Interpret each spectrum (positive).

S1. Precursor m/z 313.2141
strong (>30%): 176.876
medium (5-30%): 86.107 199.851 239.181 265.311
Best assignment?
Ion formula C16H34KO3+; adduct and structure open. Another ion of the same compound would help confirm this. Much of the strong signal is not assigned to this ion. Retention time: 12.0 min. Energy setting: 35.

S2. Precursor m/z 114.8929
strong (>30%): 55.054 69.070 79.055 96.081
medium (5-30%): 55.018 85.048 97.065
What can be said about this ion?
No annotation. The spectrum may be mixed. Retention time: 12.0 min. Energy setting: 35.

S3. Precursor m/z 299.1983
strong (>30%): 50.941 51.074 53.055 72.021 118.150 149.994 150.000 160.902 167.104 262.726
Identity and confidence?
Ion formula C15H32KO3+; adduct and structure open. Another ion of the same compound would help confirm this. Much of the strong signal is not assigned to this ion. Retention time: 12.0 min. Energy setting: 35.

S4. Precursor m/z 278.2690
strong (>30%): 57.070 [C4H9+] 59.050 [C3H7O+] 71.086 [C5H11+] 103.076 [C5H11O2+ (C10H25NO lost)]
medium (5-30%): 85.102 [C6H13+ (C9H23NO3 lost)] 121.086 [C5H13O3+ (C10H23N lost)] 149.024
weak (<5%): 201.047 219.058
Best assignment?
Tentatively 1-[2-(2-methoxyethoxy)ethoxy]decane, CCCCCCCCCCOCCOCCOC or a related isomer (C15H32O3, [M+NH4]+). Class: Organooxygen compounds. (p = 0.52). Retention time: 12.1 min. Energy setting: 35.
Candidates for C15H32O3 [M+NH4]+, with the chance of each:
  1-[2-(2-methoxyethoxy)ethoxy]decane, CCCCCCCCCCOCCOCCOC, p=0.52
  2-(1-decoxypropan-2-yloxy)ethanol, CCCCCCCCCCOCC(C)OCCO, p=0.04
  none of these, p=0.44

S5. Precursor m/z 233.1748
strong (>30%): 57.034 [C3H5O+ (C9H20O3 lost)] 59.049 [C3H7O+ (C9H18O3 lost)]
medium (5-30%): 108.046 125.944 163.886 164.853 210.256
Identity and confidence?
Tentative composition C12H25O4+. (p = 0.88). Retention time: 12.1 min. Energy setting: 35.
Candidates, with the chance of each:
  Tetrapropylene glycol, CC(O)COC(C)COC(C)COC(C)CO as [M+H-H2O]+, p=0.04
  3-[3-(3-prop-2-enoxypropoxy)propoxy]propan-1-ol, C=CCOCCCOCCCOCCCO as [M+H]+, p=0.04
  CC=COC(C)COCC(C)OCC(C)O as [M+H]+ (in silico), p=0.03
  none of these, p=0.89

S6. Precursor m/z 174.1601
strong (>30%): 100.076 [C5H10NO+ (C3H10N2 lost)]
medium (5-30%): 52.943 58.065 [C3H8N+ (C5H12N2O lost)] 75.020 162.145 174.161 [precursor]
weak (<5%): 60.008
Which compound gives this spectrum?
Tentative composition C8H20N3O+. Class: Carboxylic acids and derivatives. (p = 0.77). Retention time: 12.1 min. Energy setting: 35.
Candidates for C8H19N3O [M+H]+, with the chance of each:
  N-[3-(3-aminopropylamino)propyl]acetamide, CC(=O)NCCCNCCCN, p=0.46
  none of these, p=0.54

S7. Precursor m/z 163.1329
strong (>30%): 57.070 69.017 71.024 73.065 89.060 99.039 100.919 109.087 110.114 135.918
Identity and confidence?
C8H19O3+; most likely C8H18O3 as [M+H]+. No structure assigned. Much of the strong signal is not assigned to this ion. Retention time: 12.1 min. Energy setting: 35.

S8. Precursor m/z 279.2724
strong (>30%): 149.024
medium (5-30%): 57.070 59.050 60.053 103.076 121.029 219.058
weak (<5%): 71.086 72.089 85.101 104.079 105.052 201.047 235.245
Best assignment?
Ion formula C15H36NO3+; adduct and structure open. What was isolated is the M+1 isotope of that ion. The spectrum may be mixed. Retention time: 12.1 min. Energy setting: 35.

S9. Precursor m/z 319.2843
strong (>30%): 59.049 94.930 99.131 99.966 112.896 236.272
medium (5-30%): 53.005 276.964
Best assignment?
Tentative composition C18H39O4+. Another ion of the same compound would help confirm this. Much of the strong signal is not assigned to this ion. Retention time: 12.1 min. Energy setting: 35.

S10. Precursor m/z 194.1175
strong (>30%): 59.049 [C3H7O+ (C8H9NO lost)] 107.049 [C7H7O+ (C4H9NO lost)] 135.044 [C8H7O2+ (C3H9N lost)] 194.118 [precursor]
medium (5-30%): 54.063 58.065 [C3H8N+ (C8H8O2 lost)] 59.940 131.863 145.043 149.977 149.984 149.998 164.137 169.184
Identity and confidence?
Ion formula C11H16NO2+; adduct and structure open. This scan alone may not settle the call. (p = 0.98). Retention time: 12.1 min. Energy setting: 35.
Candidates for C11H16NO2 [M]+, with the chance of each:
  (4-carboxyphenyl)methyl-trimethylazanium, C[N+](C)(C)Cc1ccc(C(=O)O)cc1, p=0.35
  none of these, p=0.65

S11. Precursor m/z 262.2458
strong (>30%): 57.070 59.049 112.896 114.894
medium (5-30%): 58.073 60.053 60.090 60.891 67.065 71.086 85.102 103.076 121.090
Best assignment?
C15H33O3+; most likely C15H32O3 as [M+H]+. No structure assigned. Class: Organooxygen compounds. What was isolated is the M+1 isotope of that ion. (p = 0.90). Retention time: 12.1 min. Energy setting: 35.

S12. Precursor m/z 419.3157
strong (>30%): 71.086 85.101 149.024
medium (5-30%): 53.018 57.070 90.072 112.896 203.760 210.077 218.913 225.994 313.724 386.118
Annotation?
Tentative formulas, best first: C26H43O4+ (score 0.78, explains 53%). Under C26H43O4+: main product ions: 149.024 C8H5O3+, 85.101 C6H13+, 71.086 C5H11+, 57.070 C4H9+. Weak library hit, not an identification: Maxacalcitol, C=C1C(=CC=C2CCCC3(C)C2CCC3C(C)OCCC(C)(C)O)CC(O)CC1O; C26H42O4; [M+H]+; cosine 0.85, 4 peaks. Retention time: 12.1 min. Energy setting: 35.

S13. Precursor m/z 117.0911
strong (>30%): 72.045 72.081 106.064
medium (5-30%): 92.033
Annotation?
C6H13O2+; most likely C6H12O2 as [M+H]+. No structure assigned. Much of the strong signal is not assigned to this ion. Retention time: 12.1 min. Energy setting: 35.

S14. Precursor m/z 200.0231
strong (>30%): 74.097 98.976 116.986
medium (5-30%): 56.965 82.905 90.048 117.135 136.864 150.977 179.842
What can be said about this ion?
Reads as inorganic or metal-containing ion. (p = 0.80). Retention time: 12.1 min. Energy setting: 35.

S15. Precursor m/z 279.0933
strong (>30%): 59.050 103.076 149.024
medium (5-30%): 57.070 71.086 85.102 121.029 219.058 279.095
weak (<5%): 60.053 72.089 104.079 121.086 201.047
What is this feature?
Tentative composition C18H16OP+. Much of the strong signal is not assigned to this ion. The spectrum may be mixed. Retention time: 12.1 min. Energy setting: 35.

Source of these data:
Source: Vibrio cholerae
Instrument: Thermo Fusion Orbitrap
Material: bacterial cells
Strain: N16961 background
Method: hilic pos
This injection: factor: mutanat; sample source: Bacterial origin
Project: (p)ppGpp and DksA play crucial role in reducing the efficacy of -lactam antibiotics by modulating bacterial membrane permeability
